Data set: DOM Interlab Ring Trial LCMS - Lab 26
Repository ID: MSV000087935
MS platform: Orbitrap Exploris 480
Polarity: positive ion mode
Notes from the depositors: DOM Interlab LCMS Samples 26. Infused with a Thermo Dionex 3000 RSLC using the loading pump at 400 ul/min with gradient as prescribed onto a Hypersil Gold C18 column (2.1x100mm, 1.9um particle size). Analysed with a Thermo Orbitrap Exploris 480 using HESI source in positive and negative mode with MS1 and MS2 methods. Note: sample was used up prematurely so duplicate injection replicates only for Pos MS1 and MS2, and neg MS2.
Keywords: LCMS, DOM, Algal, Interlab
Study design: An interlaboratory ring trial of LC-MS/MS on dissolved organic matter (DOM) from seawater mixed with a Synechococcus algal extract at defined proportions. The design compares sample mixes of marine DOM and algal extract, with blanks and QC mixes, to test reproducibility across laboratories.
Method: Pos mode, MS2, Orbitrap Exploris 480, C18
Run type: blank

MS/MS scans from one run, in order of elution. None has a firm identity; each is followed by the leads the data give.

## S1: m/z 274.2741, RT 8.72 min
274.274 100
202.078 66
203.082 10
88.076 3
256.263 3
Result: Ion formula probably C16H36NO2+. This spectrum alone may not be enough to confirm it.

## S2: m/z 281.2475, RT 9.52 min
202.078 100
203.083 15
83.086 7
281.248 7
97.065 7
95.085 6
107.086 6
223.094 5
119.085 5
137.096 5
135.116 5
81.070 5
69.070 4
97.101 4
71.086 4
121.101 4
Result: Ion formula probably C18H33O2+. Some main peaks are unassigned, so the spectrum may be mixed.

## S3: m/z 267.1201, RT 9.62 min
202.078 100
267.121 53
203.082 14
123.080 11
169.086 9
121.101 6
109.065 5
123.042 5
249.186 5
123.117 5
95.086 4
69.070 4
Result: Ion formula probably C12H20NaO5+. Some main peaks are unassigned, so the spectrum may be mixed.

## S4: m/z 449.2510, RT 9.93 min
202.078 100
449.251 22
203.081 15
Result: No confident formula. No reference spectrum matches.

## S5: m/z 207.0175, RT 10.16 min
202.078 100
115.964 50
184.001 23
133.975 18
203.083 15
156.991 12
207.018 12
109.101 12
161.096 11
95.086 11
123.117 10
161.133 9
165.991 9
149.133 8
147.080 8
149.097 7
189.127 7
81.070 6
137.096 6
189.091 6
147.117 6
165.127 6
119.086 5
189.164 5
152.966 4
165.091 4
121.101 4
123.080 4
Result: No confident formula. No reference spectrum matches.

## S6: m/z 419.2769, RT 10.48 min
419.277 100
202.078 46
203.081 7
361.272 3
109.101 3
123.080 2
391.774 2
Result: Fragments with one fitting formula: 109.101 C8H13+. No confident formula. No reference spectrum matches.

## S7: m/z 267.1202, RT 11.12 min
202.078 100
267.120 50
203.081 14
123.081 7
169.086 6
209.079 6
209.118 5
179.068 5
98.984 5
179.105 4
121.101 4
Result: Ion formula probably C12H20NaO5+. Some main peaks are unassigned, so the spectrum may be mixed.

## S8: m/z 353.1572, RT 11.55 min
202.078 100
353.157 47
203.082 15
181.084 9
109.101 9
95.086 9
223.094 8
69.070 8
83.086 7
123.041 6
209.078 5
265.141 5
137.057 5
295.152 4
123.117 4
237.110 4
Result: Ion formula probably C16H26NaO7+. This spectrum alone may not be enough to confirm it. Some main peaks are unassigned, so the spectrum may be mixed.

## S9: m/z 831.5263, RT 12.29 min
202.078 100
605.511 92 C36H70NaO5+
831.524 49 C42H80NaO12S+ precursor
203.082 16
593.296 9 C26H50NaO11S+
579.282 5
367.283 5 C20H40NaO4+
353.267 5
Result: Likely the lipid SQDG 33:0 (C42H80O12S, [M+Na]+). Another ion of the same compound would help confirm this.

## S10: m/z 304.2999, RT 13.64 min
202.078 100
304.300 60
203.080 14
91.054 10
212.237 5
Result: Ion formula probably C21H38N+. Some main peaks are unassigned, so the spectrum may be mixed.

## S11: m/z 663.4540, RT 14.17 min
495.266 100 C30H40O4P+ (loss of C12H24)
202.078 65
551.328 55 C34H48O4P+ (loss of C8H16)
607.391 53 C38H56O4P+ (loss of C4H8)
439.203 49 C26H32O4P+
663.455 33 C42H64O4P+ precursor
383.140 20 C22H24O4P+
203.082 7
495.219 5
90.977 4
Result: [M+H]+ of C42H63O4P; best candidate, uncertain: Tris(2,4-di-tert-butylphenyl)phosphate, CC(C)(C)c1ccc(OP(=O)(Oc2ccc(C(C)(C)C)cc2C(C)(C)C)Oc2ccc(C(C)(C)C)cc2C(C)(C)C)c(C(C)(C)C)c1. Likely class: Organic phosphoric acids and derivatives.
Ranked candidates for C42H63O4P [M+H]+: Tris(2,4-di-tert-butylphenyl)phosphate, CC(C)(C)c1ccc(OP(=O)(Oc2ccc(C(C)(C)C)cc2C(C)(C)C)Oc2ccc(C(C)(C)C)cc2C(C)(C)C)c(C(C)(C)C)c1: 68%; tris(3,4-ditert-butylphenyl) phosphate, CC(C)(C)c1ccc(OP(=O)(Oc2ccc(C(C)(C)C)c(C(C)(C)C)c2)Oc2ccc(C(C)(C)C)c(C(C)(C)C)c2)cc1C(C)(C)C: 4%; tris(3,5-ditert-butylphenyl) phosphate, CC(C)(C)c1cc(OP(=O)(Oc2cc(C(C)(C)C)cc(C(C)(C)C)c2)Oc2cc(C(C)(C)C)cc(C(C)(C)C)c2)cc(C(C)(C)C)c1: 4%; not listed: 24%

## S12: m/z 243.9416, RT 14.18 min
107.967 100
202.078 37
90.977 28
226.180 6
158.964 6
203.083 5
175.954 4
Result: Reads as inorganic or metal-containing ion.

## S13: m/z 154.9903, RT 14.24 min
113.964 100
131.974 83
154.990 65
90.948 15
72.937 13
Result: Reads as inorganic or metal-containing ion.

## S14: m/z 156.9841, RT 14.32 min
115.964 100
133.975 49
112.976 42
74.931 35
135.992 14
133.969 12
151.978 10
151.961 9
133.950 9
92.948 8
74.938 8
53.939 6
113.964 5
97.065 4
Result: Reads as inorganic or metal-containing ion.
